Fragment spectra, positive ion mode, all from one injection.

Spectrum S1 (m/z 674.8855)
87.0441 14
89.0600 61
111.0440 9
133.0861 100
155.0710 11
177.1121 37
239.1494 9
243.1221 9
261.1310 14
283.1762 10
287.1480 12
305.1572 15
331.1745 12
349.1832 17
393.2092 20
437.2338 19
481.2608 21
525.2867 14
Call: Small ions: 89.0600 C4H9O2+, 87.0441 C4H7O2+. Eluted at 234 s.

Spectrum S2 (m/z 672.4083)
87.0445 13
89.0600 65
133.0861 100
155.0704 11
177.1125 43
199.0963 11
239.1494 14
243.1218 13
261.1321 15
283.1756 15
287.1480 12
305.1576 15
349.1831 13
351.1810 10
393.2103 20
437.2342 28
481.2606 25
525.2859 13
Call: Small ions: 89.0600 C4H9O2+, 87.0445 C4H7O2+. Candidate ion formulas, none certain: C38H58NO9+, score 0.08. Eluted at 234 s.

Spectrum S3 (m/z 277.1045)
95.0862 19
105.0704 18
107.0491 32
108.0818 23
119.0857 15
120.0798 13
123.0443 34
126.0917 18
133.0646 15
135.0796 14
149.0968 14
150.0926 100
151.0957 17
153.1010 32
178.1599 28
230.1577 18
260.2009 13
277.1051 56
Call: Small ions: 108.0818 C7H10N+, 95.0862 C7H11+. Eluted at 235 s.

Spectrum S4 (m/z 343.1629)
95.0868 18 C7H11+
99.0447 14 C5H7O2+
105.0344 25 C7H5O+
107.0857 12 C8H11+
109.1020 14 C8H13+
119.0857 11 C9H11+
123.0801 14
125.0589 12
125.0948 17 C6H14NaO+
131.0842 14
133.1016 15 C10H13+
135.1166 11
137.0933 13
149.0968 15 C10H13O+ (C7H11N2NaO3 lost)
159.1178 12 C12H15+ (C5H9N2NaO4 lost)
163.0765 19 C10H11O2+ (C7H13N2NaO2 lost)
163.1124 17 C11H15O+ (C6H9N2NaO3 lost)
343.1641 100 precursor
Call: Likely formula C17H24N2O4 ([M+Na]+, ion C17H24N2NaO4+). This ion alone may not settle the call. Eluted at 237 s.

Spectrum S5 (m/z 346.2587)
60.0463 24 C2H6NO+
97.1011 30 C7H13+
107.0860 24 C8H11+
109.1012 40 C8H13+
125.0969 45 C8H13O+
140.1447 28 C9H18N+
142.1224 64 C8H16NO+
155.1064 60 C9H15O2+ (C9H21NO3 lost)
160.1334 51 C8H18NO2+ (C10H18O3 lost)
173.1172 55 C9H17O3+ (C9H19NO2 lost)
189.1122 27 C9H17O4+ (C9H19NO lost)
193.1226 22
196.1332 83
211.1321 45
214.1436 40 C11H20NO3+ (C7H16O2 lost)
293.2098 24 C18H29O3+ (2 H2O + NH3 lost)
344.3155 100
346.2588 58 precursor
Call: Likely formula C18H35NO5 ([M+H]+, ion C18H36NO5+). A better scan would help confirm this. Eluted at 240 s.

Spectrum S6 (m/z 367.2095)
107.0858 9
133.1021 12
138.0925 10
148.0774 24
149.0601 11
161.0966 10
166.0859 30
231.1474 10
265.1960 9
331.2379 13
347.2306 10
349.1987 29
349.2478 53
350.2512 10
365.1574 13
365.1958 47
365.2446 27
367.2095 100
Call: Tentative composition C18H32NaO6+. This spectrum alone may not be enough to confirm it. Eluted at 240 s.

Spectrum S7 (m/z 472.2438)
124.0768 4 C7H10NO+
150.0927 4
168.0663 8 C8H10NO3+
168.1010 12 C9H14NO2+
180.1021 100 C10H14NO2+
181.1055 13
241.1439 9 C13H21O4+
303.1702 18 C17H23N2O3+ (C8H11NO3 lost)
304.1740 4
345.1445 6 C18H21N2O5+ (C7H13NO lost)
345.1798 11 C19H25N2O4+ (C6H9NO2 lost)
346.1835 3
347.1600 20 C18H23N2O5+ (C7H11NO lost)
348.1647 6
469.2066 6
469.2758 6
470.2191 4
470.2751 8
Call: Tentative composition C25H34N3O6+. Eluted at 243 s.

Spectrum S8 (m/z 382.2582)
107.0858 6 C8H11+
109.0642 7 C7H9O+
123.0438 8 C7H7O2+
138.0917 8 C8H12NO+
145.1012 8 C11H13+
153.0907 6 C9H13O2+
164.0723 6 C9H10NO2+
165.0803 9
215.1281 18 C11H19O4+ (C10H17NO lost)
262.2180 7 C17H28NO+ (C4H8O4 lost)
289.1540 20
290.2125 72 C18H28NO2+ (C3H8O3 lost)
291.2138 19
308.2233 10 C18H30NO3+ (C3H6O2 lost)
363.2279 11
380.2114 8
380.2564 9
382.2579 100 precursor
Call: Tentative composition C21H36NO5+. Eluted at 243 s.
Structure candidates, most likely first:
  2,3-dihydroxypropyl 4-(11-hydroxyundecylamino)benzoate, O=C(OCC(O)CO)c1ccc(NCCCCCCCCCCCO)cc1 as [M+H]+, p=7%
  C=C(C(=O)OC)C1CCC(C)(O)C(=O)CCC(C)=CCCC2(C)OC2C1 as [M+NH4]+, p=4%
  not listed, p=89%

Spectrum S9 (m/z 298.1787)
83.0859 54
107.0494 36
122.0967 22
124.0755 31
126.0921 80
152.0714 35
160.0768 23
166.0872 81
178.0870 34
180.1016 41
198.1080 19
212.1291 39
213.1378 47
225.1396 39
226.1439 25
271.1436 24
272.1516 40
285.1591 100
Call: Small ions: 83.0859 C6H11+. Eluted at 247 s.

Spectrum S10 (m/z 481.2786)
145.0999 41
159.1171 39 C12H15+
161.1326 68 C12H17+
171.1176 49 C13H15+
173.1324 46 C13H17+
180.1012 40
187.1483 58 C14H19+
233.1544 39 C15H21O2+
243.1398 45 C16H19O2+
303.1617 49 C18H23O4+ (C8H18O4 lost)
309.1824 64
315.2331 100 C21H31O2+ (C5H10O6 lost)
323.2017 39
327.1961 50
339.2302 45 C23H31O2+ (C3H10O6 lost)
375.2523 56 C23H35O4+ (C3H6O4 lost)
403.2476 37 C24H35O5+ (C2H6O3 lost)
479.2642 62
Call: Tentative composition C26H41O8+. A better scan would help confirm this. Eluted at 248 s.

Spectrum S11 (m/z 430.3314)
107.0842 3
109.1024 4 C8H13+
125.0958 4 C8H13O+
128.0711 19 C6H10NO2+
131.0857 3 C10H11+
133.1015 3 C10H13+
145.1025 4 C11H13+
159.1179 5 C12H15+
161.1332 7 C12H17+
168.1030 6 C9H14NO2+
173.1340 3 C13H17+
180.1028 5 C10H14NO2+
209.1173 4 C12H17O3+
255.2135 4 C19H27+ (C8H17NO3 lost)
273.2201 4 C19H29O+ (C8H15NO2 lost)
428.2330 4
428.3221 3
430.3316 100 precursor
Call: Tentative composition C27H44NO3+. Eluted at 250 s.

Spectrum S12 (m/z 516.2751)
126.0912 1 C7H12NO+
133.0869 1
168.1022 1
180.1032 7 C10H14NO2+
181.1066 1
194.0823 1 C10H12NO3+
210.1138 2 C11H16NO3+
213.1247 2 C13H18NaO+
222.1125 1
305.1835 1
396.3262 24 C25H43NNaO+ (C2O4S lost)
397.3285 7
398.3326 1
513.3484 1
514.2709 1
514.3094 1
514.3535 1
516.2750 100 precursor
Call: Tentative composition C27H43NNaO5S+. Eluted at 251 s.

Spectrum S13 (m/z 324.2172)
95.0859 3 C7H11+
107.0849 4 C8H11+
121.1013 5 C9H13+
135.0798 3
138.0555 15 C7H8NO2+ (C11H22O2 lost)
139.0643 3
152.0714 4 C8H10NO2+ (C10H20O2 lost)
176.1082 3
194.1173 10 C11H16NO2+ (C7H14O2 lost)
195.1243 12
208.1308 3
278.2105 13 C17H28NO2+ (CH2O2 lost)
288.1955 3
306.2067 85 C18H28NO3+ (H2O lost)
307.2099 17
308.2134 4
322.2417 3
324.2173 100 precursor
Call: Likely formula C18H29NO4 ([M+H]+, ion C18H30NO4+). A better scan would help confirm this. Eluted at 254 s.

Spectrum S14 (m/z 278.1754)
69.0701 8 C5H9+
86.0969 100 C5H12N+ from *N1CCCCC1
87.0997 8
99.0437 7 C5H7O2+ (C11H17NO lost)
105.0712 8 C8H9+ (C8H15NO3 lost)
112.0764 70 C6H10NO+ from *C(=O)N1CCCCC1
123.0438 43 C7H7O2+ from *Cc1ccc(O)c(O)c1
131.0496 37 C9H7O+ (C7H17NO2 lost)
133.0659 15 C9H9O+ (C7H15NO2 lost)
147.0809 14 C10H11O+ (C6H13NO2 lost)
149.0596 70 C9H9O2+ (C7H15NO lost)
150.0637 8
168.1391 87 C10H18NO+ from *CCCCC(=O)N1CCCCC1
178.1610 13 C12H20N+ (C4H4O3 lost)
192.1749 8 C13H22N+ (C3H2O3 lost)
193.0872 20 C11H13O3+ from *C(=O)CCCCc1ccc(O)c(O)c1
260.1643 10 C16H22NO2+ (H2O lost)
278.1757 93 precursor
Call: [M+H]+ of C16H23NO3, probably O=C(CCCCc1ccc(O)c(O)c1)N1CCCCC1. Likely class: Piperidines. Eluted at 259 s.
Structure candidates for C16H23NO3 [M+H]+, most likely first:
  O=C(CCCCc1ccc(O)c(O)c1)N1CCCCC1, p=75%
  not listed, p=25%

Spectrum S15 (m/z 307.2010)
83.0862 4
108.0807 2
119.0855 3
122.0966 67 C8H12N+ (C9H15NO3 lost)
123.1008 5
126.0917 9 C7H12NO+ (C10H15NO2 lost)
136.1129 3
164.1076 13 C10H14NO+ (C7H13NO2 lost)
165.0922 2
180.1031 4
182.1180 100 C10H16NO2+ (C7H11NO lost)
183.1215 12
247.1815 17 C15H23N2O+ (C2H4O2 lost)
Call: Tentative composition C17H27N2O3+. Eluted at 259 s.

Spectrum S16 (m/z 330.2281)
95.0856 7 C7H11+
121.1014 7 C9H13+
125.0596 36 C7H9O2+
127.1121 16 C8H15O+
130.1225 15
135.1170 7 C10H15+ (C7H17NO5 lost)
142.1592 7
149.0598 26 C9H9O2+ (C8H23NO3 lost)
155.1067 10 C9H15O2+ (C8H17NO3 lost)
163.1124 18 C11H15O+ (C6H17NO4 lost)
173.0957 6 C12H13O+ (C5H19NO4 lost)
181.1232 15 C11H17O2+ (C6H15NO3 lost)
183.1377 7 C11H19O2+ (C6H13NO3 lost)
191.1073 22
209.1176 100
210.1204 10
277.1811 8 C17H25O3+ (2 H2O + NH3 lost)
295.1901 12 C17H27O4+ (H2O + NH3 lost)
Call: Likely formula C17H28O5 ([M+NH4]+, ion C17H32NO5+). Eluted at 259 s.

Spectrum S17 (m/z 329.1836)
109.1017 13 C8H13+
121.1017 11 C9H13+
125.0604 46 C7H9O2+
125.0961 10 C8H13O+
127.1120 19 C8H15O+
130.1234 13 C7H16NO+ (C7H9N3O4 lost)
135.1168 14 C10H15+ (C4H10N4O5 lost)
144.1390 47 C8H18NO+ (C6H7N3O4 lost)
149.0593 38 C9H9O2+ (C5H16N4O3 lost)
149.0964 11 C10H13O+ (C4H12N4O4 lost)
155.1080 10 C9H15O2+ (C5H10N4O3 lost)
163.1122 21 C11H15O+ (C3H10N4O4 lost)
181.1218 17
191.1077 24 C12H15O2+ (C2H10N4O3 lost)
198.1490 10 C11H20NO2+ (C3H5N3O3 lost)
209.1176 100 C12H17O3+ (C2H8N4O2 lost)
210.1207 13
329.1839 42 precursor
Call: Tentative composition C14H25N4O5+. This spectrum alone may not be enough to confirm it. Eluted at 261 s.
Structure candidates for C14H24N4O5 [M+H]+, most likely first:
  CC(C)CC(NC(=O)C1CCC(=O)N1)C(=O)NC(CO)C(N)=O (in silico), p=10%
  not listed, p=90%

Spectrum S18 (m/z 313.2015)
95.0866 15 C7H11+
97.0656 11 C6H9O+
105.0342 38 C7H5O+
107.0853 15 C8H11+
121.1017 12 C9H13+ (C8H16O5 lost)
123.0812 15 C8H11O+ (C9H18O4 lost)
125.0595 22 C7H9O2+ (C10H20O3 lost)
125.0975 20 C8H13O+ (C9H16O4 lost)
135.1159 13 C10H15+ (C7H14O5 lost)
137.0958 13 C9H13O+ (C8H16O4 lost)
145.0994 11
147.1153 11
149.0602 100 C9H9O2+ (C8H20O3 lost)
149.0972 18 C10H13O+ (C7H16O4 lost)
151.1136 11 C10H15O+ (C7H14O4 lost)
163.1126 11 C11H15O+ (C6H14O4 lost)
189.1267 10
209.1179 15 C12H17O3+ (C5H12O2 lost)
Call: Tentative composition C17H29O5+. Eluted at 261 s.

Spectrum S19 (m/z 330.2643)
81.0709 6 C6H9+
105.0336 9 C7H5O+
107.0863 7 C8H11+
109.1013 10 C8H13+
121.1012 6 C9H13+
125.0603 10 C7H9O2+
138.1289 9 C9H16N+ (C9H20O4 lost)
144.1382 64 C8H18NO+ (C10H18O3 lost)
149.0605 40 C9H9O2+ (C9H27NO2 lost)
158.1549 8 C9H20NO+ (C9H16O3 lost)
166.1236 32 C10H16NO+ (C8H20O3 lost)
182.1544 11 C11H20NO+ (C7H16O3 lost)
184.1338 100 C10H18NO2+ (C8H18O2 lost)
185.1367 7
191.1067 6
200.1662 6 C11H22NO2+ (C7H14O2 lost)
202.1447 20 C10H20NO3+ (C8H16O lost)
209.1172 27
Call: Likely formula C18H35NO4 ([M+H]+, ion C18H36NO4+). Eluted at 264 s.

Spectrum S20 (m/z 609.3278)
124.0760 6 C7H10NO+
180.1023 100 C10H14NO2+
181.1055 11
182.0820 3
287.1392 2
303.1708 51 C17H23N2O3+
304.1736 10
305.1837 2
317.1498 4
319.1655 4
359.1960 4
484.2486 6
484.2794 8 C27H38N3O5+ (C6H7NO2 lost)
485.2502 2
485.2822 3
Call: Likely formula C33H44N4O7 ([M+H]+, ion C33H45N4O7+). Likely class: Tetrapyrroles and derivatives. Eluted at 264 s.
Structure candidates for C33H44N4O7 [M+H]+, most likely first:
  CCC1=C(C)C(Cc2[nH]c(Cc3[nH]c(CC4NC(=O)C(C)=C4CCO)c(C)c3CCC(=O)O)c(CCC(=O)O)c2C)NC1=O, p=30%
  CC=C1C(=O)NC(Cc2[nH]c(Cc3[nH]c(=CC4NC(=O)C(C)C4CC)c(=CO)c3CCC(=O)O)c(CCC(=O)O)c2C)C1C, p=4%
  CCC1C(=O)NC(Cc2[nH]c(Cc3[nH]c(C=C4NC(=O)C(C)C4CC)c(C)c3CCC(=O)O)c(CCC(=O)O)c2C)C1=CO, p=4%
  not listed, p=62%

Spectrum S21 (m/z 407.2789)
107.0845 27 C8H11+
121.0650 42 C8H9O+
125.0970 44 C8H13O+
145.1021 39 C11H13+
147.1174 27 C11H15+
159.1174 35 C12H15+
180.1022 99
243.1376 26
245.1400 41 C12H21O5+ (C12H18 lost)
263.0822 100
281.0922 34
294.0535 35
309.0838 28
335.2365 30 C24H31O+ (H8O4 lost)
353.2483 81 C24H33O2+ (3 H2O lost)
371.2579 39 C24H35O3+ (2 H2O lost)
373.2234 44
405.2270 56
Call: Tentative composition C24H39O5+. Likely class: Steroids and steroid derivatives. Eluted at 265 s.

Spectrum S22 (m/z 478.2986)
133.0645 5 C9H9O+
145.1020 4
163.0756 7 C10H11O2+
165.0915 6 C10H13O2+
180.1019 6 C10H14NO2+
193.0862 34 C11H13O3+
194.0889 6
380.3310 100 C27H42N+ (H2O4S lost)
381.3358 31
382.3461 34 C27H44N+ (O4S lost)
383.3479 8
398.3418 29 C27H44NO+ (SO3 lost)
399.3439 12
400.3571 7
475.2678 5
475.3227 11
476.3198 8
478.2995 38 precursor
Call: Tentative composition C27H44NO4S+. Eluted at 266 s.

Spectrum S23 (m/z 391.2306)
83.0848 53 C6H11+
97.1009 48 C7H13+
107.0872 53 C8H11+
111.0812 38 C7H11O+
119.0851 39 C9H11+
125.0963 93 C8H13O+
131.0869 60 C10H11+
133.1012 42 C10H13+
159.1176 50 C12H15+
173.1342 75 C13H17+
189.1129 43 C9H17O4+
203.1281 44 C10H19O4+ (C9H16O4 lost)
237.1535 55
245.1384 59 C12H21O5+ (C7H14O3 lost)
255.1573 54
292.2274 100
355.2651 64
389.1942 68
Call: Tentative composition C19H35O8+. Eluted at 266 s.

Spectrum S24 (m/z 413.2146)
105.0350 14 C7H5O+
105.0707 15 C8H9+
107.0850 14
112.0755 22
121.0648 24 C8H9O+
125.0979 12 C8H13O+
133.1028 17 C10H13+
143.1075 12 C8H15O2+
145.1019 11 C11H13+
147.1174 12 C11H15+
149.0596 100
161.1336 14 C12H17+
163.1107 11
220.1314 11
288.1218 11
411.1998 42
411.2766 16
413.2117 17 precursor
Call: Tentative composition C19H34NaO8+. Eluted at 266 s.

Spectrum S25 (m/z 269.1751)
79.0544 15 C6H7+ (C9H18O4 lost)
81.0696 33 C6H9+ (C9H16O4 lost)
91.0555 20 C7H7+ (C8H18O4 lost)
93.0700 35 C7H9+ (C8H16O4 lost)
95.0858 17 C7H11+ (C8H14O4 lost)
107.0845 27 C8H11+ (C7H14O4 lost)
117.0695 14 C9H9+ (C6H16O4 lost)
126.0910 20
131.0863 23 C10H11+ (C5H14O4 lost)
133.1020 24 C10H13+ (C5H12O4 lost)
138.0925 18
149.1327 22 C11H17+ (C4H8O4 lost)
152.0946 15
159.1168 19 C12H15+ (C3H10O4 lost)
221.1651 100
222.1679 16
249.1542 14
267.1600 52
Call: Tentative composition C15H25O4+. A better scan would help confirm this. Eluted at 267 s.

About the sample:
Species: Homo sapiens
Acquired on: impact
Sample: material: feces; clinical group: healthy; extract: methanol-water (1:1); method: C18 reverse phase, positive ESI, Bruker Maxis Impact
Dataset: SEED Grants - - Fecal
